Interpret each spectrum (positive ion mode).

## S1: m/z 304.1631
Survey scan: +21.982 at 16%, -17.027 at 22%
peak 55.049 I=33
peak 72.080 I=100 C4H10N+
peak 111.115 I=33
peak 130.062 I=33
peak 175.005 I=33
peak 188.069 I=67 C11H10NO2+
peak 188.077 I=33
ID: [M+H]+ of C16H21N3O3; a weak lead is Val-trp, CC(C)C(N)C(=O)NC(Cc1c[nH]c2ccccc12)C(=O)O or something close to it. Elutes at 3.7 min.
Structure candidates for C16H21N3O3 [M+H]+, most likely first: Val-trp, CC(C)C(N)C(=O)NC(Cc1c[nH]c2ccccc12)C(=O)O: 12%; not listed: 88%

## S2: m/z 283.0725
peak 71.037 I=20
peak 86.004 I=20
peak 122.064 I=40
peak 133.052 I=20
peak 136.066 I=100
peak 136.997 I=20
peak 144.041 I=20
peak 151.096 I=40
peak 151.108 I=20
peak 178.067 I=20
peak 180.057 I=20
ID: Candidate ion formulas, none certain: C12H15N2O4S+ 0.22. The spectrum may be mixed. Elutes at 3.7 min.

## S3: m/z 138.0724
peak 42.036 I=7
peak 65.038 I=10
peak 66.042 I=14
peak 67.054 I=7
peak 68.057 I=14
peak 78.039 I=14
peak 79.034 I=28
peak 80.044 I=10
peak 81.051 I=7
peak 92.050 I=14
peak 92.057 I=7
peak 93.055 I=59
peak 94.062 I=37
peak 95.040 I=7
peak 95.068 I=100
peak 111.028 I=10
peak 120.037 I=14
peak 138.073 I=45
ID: Precursor loses HNCO to 95.068. The spectrum may be mixed. Elutes at 3.7 min.

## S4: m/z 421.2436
peak 73.030 I=10
peak 86.098 I=93 C5H12N+
peak 120.080 I=52 C8H10N+
peak 163.012 I=10
peak 177.043 I=10
peak 179.036 I=42
peak 179.047 I=10
peak 181.031 I=21
peak 191.115 I=64 C6H15N4O3+
peak 203.132 I=100
peak 219.117 I=77 C17H15+
peak 232.040 I=10
peak 233.155 I=10 C15H21O2+
peak 237.128 I=10
peak 261.165 I=10
peak 283.049 I=10
peak 285.044 I=10
peak 287.033 I=10
peak 289.038 I=21
peak 342.040 I=10
ID: Best ion formula, uncertain: C21H33N4O5+. This scan alone may not settle the call. The spectrum may be mixed. Elutes at 3.8 min.

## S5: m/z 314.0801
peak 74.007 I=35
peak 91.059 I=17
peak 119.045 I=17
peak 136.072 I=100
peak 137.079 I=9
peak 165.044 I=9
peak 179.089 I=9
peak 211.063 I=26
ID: Candidate ion formulas, none certain: C12H16N3O5S+ 0.55. If right, neutral C12H15N3O5S, [M+H]+. Assuming C12H16N3O5S+: peaks explained: 179.089 C11H15S+, 136.072 C3H10N3O3+, 119.045 C3H7N2O3+, 74.007 C2H4NS+. Elutes at 3.8 min.

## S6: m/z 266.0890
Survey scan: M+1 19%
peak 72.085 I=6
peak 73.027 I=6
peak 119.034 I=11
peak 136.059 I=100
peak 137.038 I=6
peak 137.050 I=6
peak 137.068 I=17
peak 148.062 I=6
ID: Ion C10H12N5O4+, likely [M+H]+ of C10H11N5O4; structure open. Elutes at 3.7 min.

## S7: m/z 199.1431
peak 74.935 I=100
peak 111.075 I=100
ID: Composition C10H19N2O2+; not identified further. This ion alone may not settle the call. Much of the strong signal is not assigned to this ion. The spectrum may be mixed. Elutes at 3.8 min.

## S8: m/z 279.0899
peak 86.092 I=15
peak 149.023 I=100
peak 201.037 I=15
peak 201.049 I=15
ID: Composition C18H16OP+; not identified further. This scan alone may not settle the call. Much of the strong signal is not assigned to this ion. The spectrum may be mixed. Elutes at 3.7 min.

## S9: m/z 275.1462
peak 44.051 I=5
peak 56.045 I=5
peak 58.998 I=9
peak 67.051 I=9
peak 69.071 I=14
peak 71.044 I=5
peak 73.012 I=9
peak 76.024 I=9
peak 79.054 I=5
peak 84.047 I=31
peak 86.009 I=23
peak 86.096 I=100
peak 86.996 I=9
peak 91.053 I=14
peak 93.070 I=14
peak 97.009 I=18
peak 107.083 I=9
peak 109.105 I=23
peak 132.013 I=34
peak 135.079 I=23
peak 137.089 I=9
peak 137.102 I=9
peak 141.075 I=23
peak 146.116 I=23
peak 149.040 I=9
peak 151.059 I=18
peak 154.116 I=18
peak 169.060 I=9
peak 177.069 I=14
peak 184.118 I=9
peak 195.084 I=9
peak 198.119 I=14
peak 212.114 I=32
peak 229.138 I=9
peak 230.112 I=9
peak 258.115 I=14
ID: Fragments with one fitting formula: 86.096 C5H12N+, 69.071 C5H9+. Commonly read as 86.096 (leucine or isoleucine immonium), though other structures fit. Elutes at 3.8 min.

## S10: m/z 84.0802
peak 42.034 I=33 C2H4N+
peak 55.055 I=33 C4H7+
peak 56.048 I=67 C3H6N+
peak 56.054 I=100
peak 84.079 I=33 precursor
ID: Composition C5H10N+; not identified further. Possibly formed in the source. The spectrum may be mixed. Elutes at 3.7 min.

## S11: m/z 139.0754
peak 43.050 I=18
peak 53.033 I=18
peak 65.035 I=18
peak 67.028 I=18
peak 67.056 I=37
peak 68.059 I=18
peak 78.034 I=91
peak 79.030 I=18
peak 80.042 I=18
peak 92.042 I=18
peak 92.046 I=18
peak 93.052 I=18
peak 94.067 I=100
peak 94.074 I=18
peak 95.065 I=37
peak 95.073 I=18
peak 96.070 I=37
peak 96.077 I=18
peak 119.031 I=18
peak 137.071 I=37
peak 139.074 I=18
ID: Best ion formula, uncertain: C8H11O2+. This ion alone may not settle the call. Much of the strong signal is not assigned to this ion. The spectrum may be mixed. Elutes at 3.7 min.

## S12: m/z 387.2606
peak 70.066 I=50 C4H8N+
peak 72.081 I=100 C4H10N+
peak 81.070 I=25 C6H9+
peak 86.095 I=100 C5H12N+
peak 161.089 I=25
peak 171.154 I=50
peak 185.120 I=25
peak 189.128 I=25 C13H17O+
peak 194.102 I=25 C7H16NO5+
peak 199.136 I=25
peak 199.150 I=50
peak 199.180 I=50 C11H23N2O+
peak 199.194 I=50
peak 227.170 I=25
peak 227.187 I=25 C11H23N4O+
ID: Ion C18H35N4O5+, likely [M+H]+ of C18H34N4O5; structure open. Likely class: Polypeptides. This scan alone may not settle the call. The spectrum may be mixed. Elutes at 3.8 min.
Structure candidates for C18H34N4O5 [M+H]+, most likely first: CC(NC(=O)C(NC(=O)C(NC(=O)C(N)C(C)C)C(C)C)C(C)C)C(=O)O (in silico): 12%; not listed: 88%

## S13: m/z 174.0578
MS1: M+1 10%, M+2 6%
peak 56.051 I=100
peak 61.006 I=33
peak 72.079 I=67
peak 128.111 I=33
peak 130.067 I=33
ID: Composition C7H12NO2S+; not identified further. This ion alone may not settle the call. Much of the strong signal is not assigned to this ion. Elutes at 3.8 min.

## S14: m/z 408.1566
peak 120.080 I=50 C8H10N+
peak 137.048 I=100
peak 170.009 I=50 C6H4NO5+
peak 241.116 I=50 C11H17N2O4+
peak 253.112 I=50 C10H21O5S+
ID: Best ion formula, uncertain: C19H26N3O5S+. This ion alone may not settle the call. The spectrum may be mixed. Elutes at 3.7 min.

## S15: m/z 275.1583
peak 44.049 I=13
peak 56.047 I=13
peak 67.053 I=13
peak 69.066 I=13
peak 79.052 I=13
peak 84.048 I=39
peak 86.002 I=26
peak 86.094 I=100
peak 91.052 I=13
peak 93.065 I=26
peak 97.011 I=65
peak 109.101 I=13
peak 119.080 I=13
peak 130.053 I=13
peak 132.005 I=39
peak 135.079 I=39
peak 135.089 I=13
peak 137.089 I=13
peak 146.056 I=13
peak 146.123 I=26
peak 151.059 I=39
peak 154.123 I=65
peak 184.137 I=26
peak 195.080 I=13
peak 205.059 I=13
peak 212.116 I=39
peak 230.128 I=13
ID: Best ion formula, uncertain: C12H23N2O5+. This scan alone may not settle the call. Elutes at 3.7 min.

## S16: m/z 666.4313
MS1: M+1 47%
peak 104.104 I=5
peak 184.072 I=69 C5H15NO4P+
peak 666.431 I=100 precursor
ID: Best ion formula, uncertain: C33H65NO10P+. Elutes at 3.8 min.

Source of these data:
Organism: Homo sapiens
MS platform: ABI Sciex 6600 TripleTOF
Study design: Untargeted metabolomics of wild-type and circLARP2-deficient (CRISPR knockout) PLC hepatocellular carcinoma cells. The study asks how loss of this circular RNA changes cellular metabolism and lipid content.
Run details: genotype: circLARP2 knockout; strain: PLC/PRF/5 (PLC) hepatocellular carcinoma cell line; material: Cultured cells; chromatography: HILIC; ACQUITY UPLC BEH Amide (100 x 2.1mm,1.7um)
Study: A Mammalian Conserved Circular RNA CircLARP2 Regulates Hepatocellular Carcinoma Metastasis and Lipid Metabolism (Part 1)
